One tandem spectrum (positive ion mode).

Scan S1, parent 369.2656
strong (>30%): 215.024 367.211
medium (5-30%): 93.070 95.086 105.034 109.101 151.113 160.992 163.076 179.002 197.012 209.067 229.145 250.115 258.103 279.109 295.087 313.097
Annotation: Best ion formula, uncertain: C21H37O5+. This scan alone may not settle the call. Some main peaks are unassigned, so the spectrum may be mixed. Retention time: 4.5 min.

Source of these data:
Organism: Homo sapiens
Mass spectrometer: impact
This injection: method: C18 reverse phase, positive ESI, Bruker Maxis Impact; extract: methanol-water (1:1); clinical group: type 1 diabetes; material: feces
Data set: SEED Grants - - Fecal
